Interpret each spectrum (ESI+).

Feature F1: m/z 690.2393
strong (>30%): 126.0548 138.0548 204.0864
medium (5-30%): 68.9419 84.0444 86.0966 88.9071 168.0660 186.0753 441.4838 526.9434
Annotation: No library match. Formula candidates: C33H40NO15+ (score 0.69, explains 78%). Under C33H40NO15+: main product ions: 204.0864 C8H14NO5+, 186.0753 C8H12NO4+, 168.0660 C8H10NO3+. Retention time: 0.6 min.

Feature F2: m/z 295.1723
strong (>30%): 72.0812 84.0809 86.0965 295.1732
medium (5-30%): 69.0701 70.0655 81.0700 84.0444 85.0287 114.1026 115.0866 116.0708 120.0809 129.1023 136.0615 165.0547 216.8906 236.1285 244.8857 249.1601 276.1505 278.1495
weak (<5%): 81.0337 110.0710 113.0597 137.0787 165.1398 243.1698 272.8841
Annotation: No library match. No confident formula. Fragments with one fitting formula: 129.1023 C6H13N2O+, 116.0708 C5H10NO2+, 115.0866 C5H11N2O+, 114.1026 C5H12N3+, 113.0597 C6H9O2+, 110.0710 C5H8N3+, 86.0965 C5H12N+, 85.0287 C4H5O2+, 84.0809 C5H10N+, 84.0444 C4H6NO+, 81.0700 C6H9+, 81.0337 C5H5O+, 72.0812 C4H10N+, 70.0655 C4H8N+, 69.0701 C5H9+. Retention time: 0.7 min.

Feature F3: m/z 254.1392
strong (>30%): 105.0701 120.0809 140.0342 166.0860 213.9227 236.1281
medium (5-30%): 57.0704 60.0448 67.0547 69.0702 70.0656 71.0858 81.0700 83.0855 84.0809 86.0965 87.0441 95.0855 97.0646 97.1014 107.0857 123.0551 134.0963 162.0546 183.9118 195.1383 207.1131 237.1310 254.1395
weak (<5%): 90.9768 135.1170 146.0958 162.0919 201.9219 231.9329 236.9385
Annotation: C13H20NO4+; most likely C13H19NO4 as [M+H]+. No structure assigned. Retention time: 0.9 min.
Assigned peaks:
57.0704: C4H9+
60.0448: C2H6NO+
67.0547: C5H7+
69.0702: C5H9+
70.0656: C4H8N+
71.0858: C5H11+
81.0700: C6H9+
83.0855: C6H11+
84.0809: C5H10N+
86.0965: C5H12N+
87.0441: C4H7O2+
95.0855: C7H11+
97.0646: C6H9O+
97.1014: C7H13+
105.0701: C8H9+
107.0857: C8H11+
120.0809: C8H10N+
134.0963: C9H12N+
135.1170: C10H15+
140.0342: C6H6NO3+
146.0958: C10H12N+
162.0919: C10H12NO+ (loss of C3H8O3)
166.0860: C9H12NO2+ (loss of C4H8O2)
195.1383: C12H19O2+ (loss of CHNO2)
236.1281: C13H18NO3+ (loss of H2O)
254.1395: C13H20NO4+ precursor

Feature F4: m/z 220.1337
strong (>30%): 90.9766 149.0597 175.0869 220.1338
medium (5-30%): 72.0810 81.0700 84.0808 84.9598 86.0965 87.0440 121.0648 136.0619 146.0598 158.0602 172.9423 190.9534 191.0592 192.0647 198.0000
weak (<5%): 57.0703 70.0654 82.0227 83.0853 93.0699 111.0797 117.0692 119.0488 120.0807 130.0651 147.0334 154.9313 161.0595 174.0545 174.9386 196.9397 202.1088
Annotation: Tentative composition C13H18NO2+. Another ion of the same compound would help confirm this. Much of the strong signal is not assigned to this ion. Retention time: 0.9 min.

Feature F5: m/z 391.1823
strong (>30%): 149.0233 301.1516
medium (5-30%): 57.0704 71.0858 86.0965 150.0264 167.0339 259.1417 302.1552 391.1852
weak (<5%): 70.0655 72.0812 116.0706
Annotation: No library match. No confident formula. Fragments with one fitting formula: 86.0965 C5H12N+, 71.0858 C5H11+, 57.0704 C4H9+. Retention time: 1.0 min.

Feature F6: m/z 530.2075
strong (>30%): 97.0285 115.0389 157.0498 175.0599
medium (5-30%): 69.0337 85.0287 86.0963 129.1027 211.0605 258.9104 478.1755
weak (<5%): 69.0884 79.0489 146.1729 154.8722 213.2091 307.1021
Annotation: Tentative composition C20H36NO15+. Retention time: 1.3 min.
Assigned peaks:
69.0337: C4H5O+
85.0287: C4H5O2+
97.0285: C5H5O2+
115.0389: C5H7O3+
157.0498: C7H9O4+
175.0599: C7H11O5+
211.0605: C10H11O5+
307.1021: C12H19O9+
478.1755: C16H32NO15+ (loss of C4H4)
Ranked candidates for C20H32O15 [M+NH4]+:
alpha-Kdo1Me-(2->8)-alpha-Kdo-OAll, C=CCOC1(C(=O)O)CC(O)C(O)C(C(O)COC2(C(=O)OC)CC(O)C(O)C(C(O)CO)O2)O1, p=0.13
not listed, p=0.87

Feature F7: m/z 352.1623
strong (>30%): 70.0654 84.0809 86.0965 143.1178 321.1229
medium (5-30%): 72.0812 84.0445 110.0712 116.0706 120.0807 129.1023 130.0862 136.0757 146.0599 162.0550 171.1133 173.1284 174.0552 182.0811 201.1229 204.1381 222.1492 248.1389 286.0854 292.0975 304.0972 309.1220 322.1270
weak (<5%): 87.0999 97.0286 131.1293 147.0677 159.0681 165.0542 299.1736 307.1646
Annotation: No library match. No confident formula. Fragments with one fitting formula: 143.1178 C7H15N2O+, 136.0757 C8H10NO+, 130.0862 C6H12NO2+, 129.1023 C6H13N2O+, 120.0807 C8H10N+, 116.0706 C5H10NO2+, 110.0712 C5H8N3+, 86.0965 C5H12N+, 84.0809 C5H10N+, 84.0445 C4H6NO+, 72.0812 C4H10N+, 70.0654 C4H8N+. Retention time: 1.8 min.

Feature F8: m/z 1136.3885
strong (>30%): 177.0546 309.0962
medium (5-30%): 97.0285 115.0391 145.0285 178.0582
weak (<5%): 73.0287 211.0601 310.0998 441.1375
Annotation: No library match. No confident formula. Fragments with one fitting formula: 115.0391 C5H7O3+, 97.0285 C5H5O2+. Retention time: 1.8 min.

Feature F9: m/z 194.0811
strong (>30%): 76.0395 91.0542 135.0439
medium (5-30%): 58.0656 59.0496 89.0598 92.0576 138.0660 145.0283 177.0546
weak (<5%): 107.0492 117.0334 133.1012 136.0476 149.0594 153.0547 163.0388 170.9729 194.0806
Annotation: Likely Phenylacetylglycine, O=C(O)CNC(=O)Cc1ccccc1 (C10H11NO3, [M+H]+). Likely class: Carboxylic acids and derivatives. Retention time: 1.8 min.
Assigned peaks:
58.0656: C3H8N+
59.0496: C3H7O+
76.0395: C2H6NO2+
89.0598: C4H9O2+
91.0542: C7H7+ benzyl/tropylium
135.0439: C8H7O2+ (loss of C2H5NO)
145.0283: C9H5O2+ (loss of CH7NO)
177.0546: C10H9O3+ (loss of NH3)
194.0806: C10H12NO3+ precursor
Ranked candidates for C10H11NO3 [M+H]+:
Phenylacetylglycine, O=C(O)CNC(=O)Cc1ccccc1, p=0.90
not listed, p=0.10

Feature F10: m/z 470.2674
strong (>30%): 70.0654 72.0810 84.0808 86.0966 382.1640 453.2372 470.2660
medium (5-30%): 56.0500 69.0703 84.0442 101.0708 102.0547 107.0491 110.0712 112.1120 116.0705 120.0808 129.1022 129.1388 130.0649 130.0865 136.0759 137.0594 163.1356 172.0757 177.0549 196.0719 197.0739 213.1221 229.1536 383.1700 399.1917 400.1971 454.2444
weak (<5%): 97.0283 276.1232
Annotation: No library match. No confident formula. Fragments with one fitting formula: 136.0759 C8H10NO+, 130.0865 C6H12NO2+, 130.0649 C9H8N+, 129.1388 C7H17N2+, 129.1022 C6H13N2O+, 120.0808 C8H10N+, 116.0705 C5H10NO2+, 112.1120 C7H14N+, 110.0712 C5H8N3+, 107.0491 C7H7O+, 102.0547 C4H8NO2+, 101.0708 C4H9N2O+, 86.0966 C5H12N+, 84.0808 C5H10N+, 84.0442 C4H6NO+, 72.0810 C4H10N+, 70.0654 C4H8N+, 69.0703 C5H9+, 56.0500 C3H6N+. Retention time: 1.9 min.

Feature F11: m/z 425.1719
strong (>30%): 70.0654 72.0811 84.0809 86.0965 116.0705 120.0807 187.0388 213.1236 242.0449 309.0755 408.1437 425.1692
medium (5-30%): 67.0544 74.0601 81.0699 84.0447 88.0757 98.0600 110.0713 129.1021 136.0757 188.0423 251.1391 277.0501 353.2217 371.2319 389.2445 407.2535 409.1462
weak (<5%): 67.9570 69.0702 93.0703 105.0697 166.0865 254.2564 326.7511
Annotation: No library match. Formula candidates: C23H25N2O6+ (score 0.42, explains 88%); C18H30N2NaO6S+ (score 0.09, explains 88%). Fragments with one fitting formula: 136.0757 C8H10NO+, 120.0807 C8H10N+, 116.0705 C5H10NO2+, 110.0713 C5H8N3+, 98.0600 C5H8NO+, 88.0757 C4H10NO+, 86.0965 C5H12N+, 84.0809 C5H10N+, 84.0447 C4H6NO+, 81.0699 C6H9+, 74.0601 C3H8NO+, 72.0811 C4H10N+, 70.0654 C4H8N+, 67.0544 C5H7+. Retention time: 2.1 min.

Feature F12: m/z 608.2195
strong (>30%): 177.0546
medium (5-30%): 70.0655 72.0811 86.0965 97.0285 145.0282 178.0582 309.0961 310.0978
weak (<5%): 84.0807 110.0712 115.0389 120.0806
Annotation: Tentatively COc1cc(C=CC(=O)OCC2OC(OC3C(O)COC(OC4COC(O)C(O)C4O)C3O)C(O)C2O)ccc1O or a related isomer (C25H34O16, [M+NH4]+). Likely class: Cinnamic acids and derivatives. Retention time: 2.3 min.
Assigned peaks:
97.0285: C5H5O2+
115.0389: C5H7O3+
145.0282: C9H5O2+
177.0546: C10H9O3+
309.0961: C15H17O7+

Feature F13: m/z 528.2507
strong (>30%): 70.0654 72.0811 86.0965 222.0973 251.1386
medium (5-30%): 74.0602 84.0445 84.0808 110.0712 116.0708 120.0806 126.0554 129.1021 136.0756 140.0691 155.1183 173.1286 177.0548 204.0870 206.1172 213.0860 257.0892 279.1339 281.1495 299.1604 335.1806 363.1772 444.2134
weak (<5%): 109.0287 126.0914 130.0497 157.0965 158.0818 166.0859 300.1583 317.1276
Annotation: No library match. Formula candidates: C19H38N5O12+ (score 0.30, explains 96%). Fragments with one fitting formula: 173.1286 C8H17N2O2+, 155.1183 C8H15N2O+, 136.0756 C8H10NO+, 126.0554 C6H8NO2+, 120.0806 C8H10N+, 116.0708 C5H10NO2+, 110.0712 C5H8N3+, 86.0965 C5H12N+, 84.0808 C5H10N+, 84.0445 C4H6NO+, 74.0602 C3H8NO+, 72.0811 C4H10N+, 70.0654 C4H8N+. Retention time: 2.4 min.

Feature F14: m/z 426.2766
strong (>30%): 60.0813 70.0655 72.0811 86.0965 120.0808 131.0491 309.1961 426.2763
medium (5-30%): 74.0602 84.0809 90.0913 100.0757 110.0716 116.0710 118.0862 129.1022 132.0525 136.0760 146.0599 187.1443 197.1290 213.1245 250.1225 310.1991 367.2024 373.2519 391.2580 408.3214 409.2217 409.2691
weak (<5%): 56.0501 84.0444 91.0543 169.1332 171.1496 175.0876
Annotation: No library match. No confident formula. Precursor loses C3H9N to 367.2024. Fragments with one fitting formula: 136.0760 C8H10NO+, 129.1022 C6H13N2O+, 120.0808 C8H10N+, 118.0862 C5H12NO2+, 116.0710 C5H10NO2+, 100.0757 C5H10NO+, 90.0913 C4H12NO+, 86.0965 C5H12N+, 84.0809 C5H10N+, 74.0602 C3H8NO+, 72.0811 C4H10N+, 70.0655 C4H8N+, 60.0813 C3H10N+. Retention time: 2.4 min.

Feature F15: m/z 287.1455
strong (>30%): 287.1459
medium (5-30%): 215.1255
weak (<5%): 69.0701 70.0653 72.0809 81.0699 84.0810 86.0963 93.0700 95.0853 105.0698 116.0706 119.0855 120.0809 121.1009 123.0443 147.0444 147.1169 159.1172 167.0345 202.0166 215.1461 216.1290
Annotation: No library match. No confident formula. Fragments with one fitting formula: 86.0963 C5H12N+, 70.0653 C4H8N+. Retention time: 2.5 min.

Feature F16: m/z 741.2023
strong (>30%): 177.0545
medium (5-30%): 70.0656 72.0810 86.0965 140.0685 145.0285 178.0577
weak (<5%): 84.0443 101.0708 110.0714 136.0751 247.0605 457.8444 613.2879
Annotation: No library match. No confident formula. Fragments with one fitting formula: 86.0965 C5H12N+, 72.0810 C4H10N+, 70.0656 C4H8N+. Retention time: 2.7 min.

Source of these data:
Sample origin: Mus musculus
Mass spectrometer: Q Exactive
Preparation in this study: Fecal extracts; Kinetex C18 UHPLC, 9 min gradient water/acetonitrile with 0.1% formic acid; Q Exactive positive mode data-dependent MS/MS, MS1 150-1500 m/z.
Strain: C57BL/6N
Method: C18 UHPLC, Q Exactive, positive mode
Material: feces
Dataset: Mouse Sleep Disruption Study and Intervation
Keywords: Sleep Disruption
Accession: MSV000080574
